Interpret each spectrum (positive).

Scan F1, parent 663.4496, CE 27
495.263 999 C30H40O4P+
551.325 619 C34H48O4P+
607.388 214 C38H56O4P+ loss of C4H8
439.200 213 C26H32O4P+
ID: Likely Tris(2,4-di-tert-butylphenyl)phosphate, CC(C)(C)c1ccc(OP(=O)(Oc2ccc(C(C)(C)C)cc2C(C)(C)C)Oc2ccc(C(C)(C)C)cc2C(C)(C)C)c(C(C)(C)C)c1 or a close isomer (C42H63O4P, [M+H]+). Likely class: Organic phosphoric acids and derivatives. Eluted at 0.5 min.
Ranked candidates for C42H63O4P [M+H]+: Tris(2,4-di-tert-butylphenyl)phosphate, CC(C)(C)c1ccc(OP(=O)(Oc2ccc(C(C)(C)C)cc2C(C)(C)C)Oc2ccc(C(C)(C)C)cc2C(C)(C)C)c(C(C)(C)C)c1 (40%) | tris(3,5-ditert-butylphenyl) phosphate, CC(C)(C)c1cc(OP(=O)(Oc2cc(C(C)(C)C)cc(C(C)(C)C)c2)Oc2cc(C(C)(C)C)cc(C(C)(C)C)c2)cc(C(C)(C)C)c1 (4%) | something else (56%)

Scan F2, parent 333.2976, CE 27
85.101 999 C6H13+
117.090 197 C6H13O2+
121.845 124
101.078 111
81.896 106
193.832 100
85.988 94
ID: Ion C19H41O4+, likely [M+H]+ of C19H40O4; structure open. This scan alone may not settle the call. Eluted at 0.5 min.

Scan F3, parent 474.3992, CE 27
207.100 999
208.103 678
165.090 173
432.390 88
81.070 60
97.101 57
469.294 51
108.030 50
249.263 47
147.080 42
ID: Tentatively alpha-TOCHOPHERYL ACETATE, CC(=O)Oc1c(C)c(C)c2c(c1C)CCC(C)(CCCC(C)CCCC(C)CCCC(C)C)O2 or a related isomer (C31H52O3, [M+H]+). Likely class: Prenol lipids. The selected precursor is its M+1 isotope peak. Eluted at 0.5 min.

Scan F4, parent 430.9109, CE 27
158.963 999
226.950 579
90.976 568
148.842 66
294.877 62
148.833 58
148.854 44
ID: Likely inorganic or metal-containing ion. Eluted at 0.5 min.

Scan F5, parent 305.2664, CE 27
89.059 999
85.101 95 C6H13+
90.976 67
211.246 55
214.760 53
178.131 48
224.033 46
145.010 45
249.997 45
297.352 45
260.745 44
229.169 44
147.101 42 C7H15O3+
282.735 41
ID: Ion C17H37O4+, likely [M+H]+ of C17H36O4; structure open. This scan alone may not settle the call. Eluted at 0.5 min.
Ranked candidates for C17H36O4 [M+H]+: CCCCCCCCCCOCCOCCOCC(C)O (in silico) (15%) | something else (85%)

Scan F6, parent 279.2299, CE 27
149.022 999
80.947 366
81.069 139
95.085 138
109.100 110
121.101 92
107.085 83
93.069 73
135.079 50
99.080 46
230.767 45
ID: The ion is C18H31O2+. Much of the strong signal is not assigned to this ion. Eluted at 0.5 min.

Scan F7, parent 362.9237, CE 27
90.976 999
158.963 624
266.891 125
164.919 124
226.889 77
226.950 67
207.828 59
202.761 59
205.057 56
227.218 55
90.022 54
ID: Reads as salt cluster ion (C5H5O10Na6+). Eluted at 0.5 min.

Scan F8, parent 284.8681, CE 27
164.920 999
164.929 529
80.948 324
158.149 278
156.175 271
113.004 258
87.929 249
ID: Likely inorganic or metal-containing ion. This scan alone may not settle the call. The spectrum may be mixed. Eluted at 0.5 min.

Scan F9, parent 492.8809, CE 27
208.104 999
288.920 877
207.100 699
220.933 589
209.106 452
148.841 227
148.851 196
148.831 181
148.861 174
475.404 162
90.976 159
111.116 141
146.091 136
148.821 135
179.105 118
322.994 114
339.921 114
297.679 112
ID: Likely inorganic or metal-containing ion. This scan alone may not settle the call. The spectrum may be mixed. Eluted at 0.5 min.

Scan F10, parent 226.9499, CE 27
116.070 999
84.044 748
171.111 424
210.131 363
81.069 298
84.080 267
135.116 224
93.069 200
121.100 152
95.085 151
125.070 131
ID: Reads as salt cluster ion (C3HO4F3Na3+). This scan alone may not settle the call. Eluted at 0.5 min.

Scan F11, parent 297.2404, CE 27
81.069 999 C6H9+
95.085 828 C7H11+
135.116 777 C10H15+
109.100 662 C8H13+
279.230 512 C18H31O2+ loss of H2O
107.085 494 C8H11+
93.069 440 C7H9+
89.059 440
121.100 422 C9H13+
135.122 394
122.070 354
284.854 345
122.035 340
264.228 336
138.951 328
199.892 316
275.794 308
ID: The ion is C18H33O3+. This scan alone may not settle the call. Eluted at 0.5 min.

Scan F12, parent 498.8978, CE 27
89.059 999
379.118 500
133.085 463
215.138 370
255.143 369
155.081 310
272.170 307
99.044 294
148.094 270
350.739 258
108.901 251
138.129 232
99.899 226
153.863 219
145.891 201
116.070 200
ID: Reads as salt cluster ion (C7H3O10F6Na6+). This scan alone may not settle the call. Eluted at 0.6 min.

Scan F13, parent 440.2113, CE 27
127.086 999 C6H11N2O+
155.081 740 C7H11N2O2+
286.138 447 C12H20N3O5+
325.149 179 C14H21N4O5+
116.070 149 C5H10NO2+
171.075 121 C7H11N2O3+
173.091 112 C7H13N2O3+
383.190 110 C17H27N4O6+ loss of C2H3NO
268.127 108 C12H18N3O4+
440.213 83 C19H30N5O7+ (precursor)
86.060 78 C4H8NO+
250.117 70 C12H16N3O3+
184.072 57
ID: Likely NCC(=O)N1CCCC1C(=O)N1CC(O)CC1C(=O)NCC(=O)N1CCCC1C(=O)O or a close isomer (C19H29N5O7, [M+H]+). Eluted at 0.7 min.
Ranked candidates for C19H29N5O7 [M+H]+: NCC(=O)N1CCCC1C(=O)N1CC(O)CC1C(=O)NCC(=O)N1CCCC1C(=O)O (72%) | something else (28%)

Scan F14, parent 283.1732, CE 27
89.059 999 C4H9O2+
133.085 276 C6H13O3+
ID: Tentative composition C12H27O7+. May be an in-source fragment. Eluted at 0.7 min.

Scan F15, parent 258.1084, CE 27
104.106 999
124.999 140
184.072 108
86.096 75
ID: By mass alone: 104.106 C5H14NO+, 86.096 C5H12N+. Possible markers: 104.106 (choline). Ranked ion formulas (unconfirmed): C8H21NO6P+, score 0.31. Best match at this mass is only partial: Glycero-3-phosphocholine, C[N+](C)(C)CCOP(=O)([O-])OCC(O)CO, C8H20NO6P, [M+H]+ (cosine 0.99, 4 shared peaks). Eluted at 0.7 min.

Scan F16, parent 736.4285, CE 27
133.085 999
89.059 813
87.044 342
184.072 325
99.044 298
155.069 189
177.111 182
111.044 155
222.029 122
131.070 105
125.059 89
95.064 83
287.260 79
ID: By mass alone: 89.059 C4H9O2+, 87.044 C4H7O2+. Possible markers: 89.059 (polyethylene glycol unit). Ranked ion formulas (unconfirmed): C39H62NO12+, score 0.14. Eluted at 0.8 min.

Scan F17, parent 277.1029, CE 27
277.103 999 C10H17N2O7+ (precursor)
135.116 278
93.069 258 C7H9+
121.100 199 C9H13+
107.085 191 C8H11+
95.085 144 C7H11+
81.069 130 C6H9+
149.132 127
133.100 101
109.101 97 C8H13+
84.080 88 C5H10N+
147.116 87
91.054 80 C7H7+
119.085 79 C9H11+
79.054 64 C6H7+
145.100 60
163.110 58
151.111 50
ID: Tentative composition C10H17N2O7+. The call may need more than this one scan. Eluted at 0.8 min.
Ranked candidates for C10H16N2O7 [M+H]+: .gamma.-Glutamyl-L-glutamic Acid, NC(CCC(=O)NC(CCC(=O)O)C(=O)O)C(=O)O (7%) | Glu-glu, NC(CCC(=O)O)C(=O)NC(CCC(=O)O)C(=O)O (4%) | something else (89%)

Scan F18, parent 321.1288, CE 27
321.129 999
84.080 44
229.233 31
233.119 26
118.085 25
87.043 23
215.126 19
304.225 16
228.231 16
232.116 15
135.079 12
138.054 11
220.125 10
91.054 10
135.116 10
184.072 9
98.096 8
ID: By mass alone: 135.116 C10H15+, 118.085 C5H12NO2+, 98.096 C6H12N+, 91.054 C7H7+, 87.043 C4H7O2+, 84.080 C5H10N+. Possible markers: 91.054 (benzyl or tropylium), 84.080 (lysine or pipecolate immonium). Eluted at 0.8 min.

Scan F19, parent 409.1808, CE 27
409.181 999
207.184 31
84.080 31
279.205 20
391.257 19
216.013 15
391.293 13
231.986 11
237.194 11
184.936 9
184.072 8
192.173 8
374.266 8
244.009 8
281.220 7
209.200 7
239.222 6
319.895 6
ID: By mass alone: 84.080 C5H10N+. Possible markers: 84.080 (lysine or pipecolate immonium). Ranked ion formulas (unconfirmed): C16H29N2O10+, score 0.09. Eluted at 0.8 min.

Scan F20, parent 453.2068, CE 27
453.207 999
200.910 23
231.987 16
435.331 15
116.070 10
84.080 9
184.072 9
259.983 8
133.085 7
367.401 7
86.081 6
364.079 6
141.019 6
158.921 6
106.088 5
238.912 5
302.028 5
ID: By mass alone: 116.070 C5H10NO2+, 84.080 C5H10N+. Possible markers: 84.080 (lysine or pipecolate immonium). Eluted at 0.8 min.

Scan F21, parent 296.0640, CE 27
104.106 999 C5H14NO+ choline
86.096 166 C5H12N+
236.991 149 C5H11KO6P+ (*CCOP(=O)([O-])OCC(O)CO)
296.064 45 C8H20KNO6P+ (precursor)
ID: [M+K]+ of C8H20NO6P, probably Glycero-3-phosphocholine, C[N+](C)(C)CCOP(=O)([O-])OCC(O)CO. Likely class: Glycerophospholipids. Eluted at 0.8 min.
Ranked candidates for C8H20NO6P [M+K]+: Glycero-3-phosphocholine, C[N+](C)(C)CCOP(=O)([O-])OCC(O)CO (82%) | something else (18%)

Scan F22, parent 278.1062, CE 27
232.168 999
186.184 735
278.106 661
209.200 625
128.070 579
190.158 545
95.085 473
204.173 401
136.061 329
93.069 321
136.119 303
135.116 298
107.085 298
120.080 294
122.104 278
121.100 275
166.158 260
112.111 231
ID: By mass alone: 135.116 C10H15+, 120.080 C8H10N+, 112.111 C7H14N+, 107.085 C8H11+, 95.085 C7H11+, 93.069 C7H9+. Possible markers: 120.080 (phenylalanine immonium). Eluted at 0.8 min.

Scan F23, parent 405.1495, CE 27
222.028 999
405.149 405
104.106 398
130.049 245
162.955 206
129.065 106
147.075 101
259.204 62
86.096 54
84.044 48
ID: Tentative composition C16H30KO9+. Another ion of the same compound would help confirm this. The spectrum may be mixed. Eluted at 0.8 min.

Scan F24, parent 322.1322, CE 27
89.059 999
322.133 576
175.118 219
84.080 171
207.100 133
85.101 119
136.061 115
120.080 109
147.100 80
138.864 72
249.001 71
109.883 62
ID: By mass alone: 89.059 C4H9O2+, 85.101 C6H13+, 84.080 C5H10N+. Possible markers: 89.059 (polyethylene glycol unit), 84.080 (lysine or pipecolate immonium). Eluted at 0.8 min.

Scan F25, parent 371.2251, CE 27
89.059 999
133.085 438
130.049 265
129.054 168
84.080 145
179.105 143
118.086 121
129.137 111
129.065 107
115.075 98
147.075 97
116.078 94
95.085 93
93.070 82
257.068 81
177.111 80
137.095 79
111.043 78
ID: By mass alone: 147.075 C5H11N2O3+, 129.137 C7H17N2+, 118.086 C5H12NO2+, 95.085 C7H11+, 93.070 C7H9+, 89.059 C4H9O2+, 84.080 C5H10N+. Possible markers: 89.059 (polyethylene glycol unit). The spectrum may be mixed. Eluted at 0.8 min.

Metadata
Source: Helicoverpa armigera
Acquired on: Thermo Fusion Tribrid Orbitrap
Study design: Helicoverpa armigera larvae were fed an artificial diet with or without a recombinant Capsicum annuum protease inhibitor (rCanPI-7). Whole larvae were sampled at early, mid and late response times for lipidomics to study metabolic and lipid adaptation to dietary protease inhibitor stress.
Method: positive mode
Treatment: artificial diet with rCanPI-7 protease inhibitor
Medium: artificial diet
Material: whole larvae
Time: mid response (12-24 h)
Project: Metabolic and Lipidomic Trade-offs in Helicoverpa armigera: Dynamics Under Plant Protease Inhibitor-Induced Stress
